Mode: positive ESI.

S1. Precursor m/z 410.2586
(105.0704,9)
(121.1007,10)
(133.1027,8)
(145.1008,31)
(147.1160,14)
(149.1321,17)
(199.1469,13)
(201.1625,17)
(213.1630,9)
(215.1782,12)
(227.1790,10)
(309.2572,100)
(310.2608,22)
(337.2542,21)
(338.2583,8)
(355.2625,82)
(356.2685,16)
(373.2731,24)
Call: Low-mass fragments fit 149.1321 C11H17+, 147.1160 C11H15+, 145.1008 C11H13+, 121.1007 C9H13+, 105.0704 C8H9+. Observed at 6.2 min.

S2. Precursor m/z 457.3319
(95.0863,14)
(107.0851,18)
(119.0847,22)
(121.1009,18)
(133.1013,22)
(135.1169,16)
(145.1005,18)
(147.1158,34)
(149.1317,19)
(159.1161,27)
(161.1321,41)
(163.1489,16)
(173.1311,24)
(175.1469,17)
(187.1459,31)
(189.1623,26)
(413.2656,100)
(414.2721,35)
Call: Ion formula probably C29H45O4+. A better scan would help confirm this. Observed at 6.2 min.
Peak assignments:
  95.0863: C7H11+
  107.0851: C8H11+
  119.0847: C9H11+
  121.1009: C9H13+
  133.1013: C10H13+
  135.1169: C10H15+
  145.1005: C11H13+
  147.1158: C11H15+
  149.1317: C11H17+
  159.1161: C12H15+
  161.1321: C12H17+
  163.1489: C12H19+
  173.1311: C13H17+
  175.1469: C13H19+
  187.1459: C14H19+
  189.1623: C14H21+
  413.2656: C26H37O4+ (C3H8 lost)

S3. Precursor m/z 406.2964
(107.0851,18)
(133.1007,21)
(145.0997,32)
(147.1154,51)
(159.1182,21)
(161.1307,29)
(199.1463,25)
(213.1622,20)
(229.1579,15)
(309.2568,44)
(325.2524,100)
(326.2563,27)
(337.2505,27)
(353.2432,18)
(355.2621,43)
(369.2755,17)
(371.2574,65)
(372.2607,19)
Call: C24H40NO4+; most likely C24H36O4 as [M+NH4]+. No structure assigned. Class: Steroids and steroid derivatives. Observed at 6.3 min.
Possible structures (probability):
  3,12-Diketocholanic acid, CC(CCC(=O)O)C1CCC2C3CCC4CC(=O)CCC4(C)C3CC(=O)C12C as [M+NH4]+, p=49%
  CC(CCC(N)=O)C1CCC2C3C(O)CC4CC(O)CCC4(C)C3CC(=O)C12C as [M+H]+, p=4%
  7,12-Dioxo-5beta-cholan-24-oic acid, CC(CCC(=O)O)C1CCC2C3C(=O)CC4CCCCC4(C)C3CC(=O)C12C as [M+NH4]+, p=3%
  something else, p=44%
Peak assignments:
  107.0851: C8H11+
  133.1007: C10H13+
  145.0997: C11H13+
  147.1154: C11H15+
  161.1307: C12H17+
  199.1463: C15H19+
  213.1622: C16H21+
  229.1579: C16H21O+
  309.2568: C23H33+ (CH7NO4 lost)
  325.2524: C23H33O+ (CH7NO3 lost)
  371.2574: C24H35O3+ (H2O + NH3 lost)

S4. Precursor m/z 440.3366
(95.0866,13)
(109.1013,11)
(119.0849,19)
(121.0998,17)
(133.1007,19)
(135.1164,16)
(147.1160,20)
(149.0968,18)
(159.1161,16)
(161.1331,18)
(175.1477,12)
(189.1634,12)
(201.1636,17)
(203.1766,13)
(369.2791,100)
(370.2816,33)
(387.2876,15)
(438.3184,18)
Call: Likely Cholic Acid, Methyl Ester, COC(=O)CCC(C)C1CCC2C3C(O)CC4CC(O)CCC4(C)C3CC(O)C12C or a close isomer (C25H42O5, [M+NH4]+). Observed at 6.5 min.
Possible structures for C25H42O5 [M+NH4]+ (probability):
  COC(=O)CCC(C)C1CC(O)C2C3C(O)CC4CC(O)CCC4(C)C3CCC12C, p=30%
  7-Methyl-cholic acid, CC(CCC(=O)O)C1CCC2C3C(CC(O)C12C)C1(C)CCC(O)CC1CC3(C)O, p=10%
  Cholic Acid, Methyl Ester, COC(=O)CCC(C)C1CCC2C3C(O)CC4CC(O)CCC4(C)C3CC(O)C12C, p=10%
  CC(CC(C)C1CCC2C3C(O)CC4CC(O)CCC4(C)C3CC(O)C12C)C(=O)O, p=5%
  CC(CCC(=O)O)C1CCC2C1(C)C(O)CC1C3(C)CCC(O)CC3CC(O)C12C, p=4%
  something else, p=41%
Peak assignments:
  109.1013: C8H13+
  119.0849: C9H11+
  121.0998: C9H13+
  133.1007: C10H13+
  135.1164: C10H15+
  147.1160: C11H15+
  149.0968: C10H13O+
  159.1161: C12H15+
  161.1331: C12H17+
  175.1477: C13H19+
  189.1634: C14H21+
  201.1636: C15H21+
  369.2791: C25H37O2+ (H9NO3 lost)
  387.2876: C25H39O3+ (2 H2O + NH3 lost)

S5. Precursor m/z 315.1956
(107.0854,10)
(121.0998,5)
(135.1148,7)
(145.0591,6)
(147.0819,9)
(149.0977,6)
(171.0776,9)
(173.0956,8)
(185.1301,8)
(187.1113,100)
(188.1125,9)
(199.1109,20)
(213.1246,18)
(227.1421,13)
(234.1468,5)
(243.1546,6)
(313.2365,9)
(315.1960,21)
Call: Ion formula probably C20H27O3+. A better scan would help confirm this. Observed at 6.8 min.
Possible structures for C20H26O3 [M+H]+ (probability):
  CC(C)c1ccc2c(c1)C(=O)CC1C(C)(C(=O)O)CCCC21C, p=15%
  something else, p=85%
Peak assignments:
  107.0854: C8H11+
  121.0998: C9H13+
  173.0956: C12H13O+
  187.1113: C13H15O+
  199.1109: C14H15O+
  227.1421: C16H19O+ (C4H8O2 lost)
  315.1960: precursor

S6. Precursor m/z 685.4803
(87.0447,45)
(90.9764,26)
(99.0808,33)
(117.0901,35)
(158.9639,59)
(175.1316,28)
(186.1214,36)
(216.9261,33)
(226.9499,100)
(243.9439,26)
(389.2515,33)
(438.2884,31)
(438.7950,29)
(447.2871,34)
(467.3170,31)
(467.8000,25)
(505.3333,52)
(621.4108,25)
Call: Low-mass fragments fit 99.0808 C6H11O+, 87.0447 C4H7O2+. Observed at 12.0 min.

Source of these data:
Source: Mus musculus
Mass spectrometer: maXis
Preparation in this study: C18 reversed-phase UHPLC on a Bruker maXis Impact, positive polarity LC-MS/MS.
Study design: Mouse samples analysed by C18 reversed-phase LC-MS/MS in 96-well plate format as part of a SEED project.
This injection: method: C18 reversed-phase UHPLC, positive mode, maXis Impact
Project: SEED - select analysis files
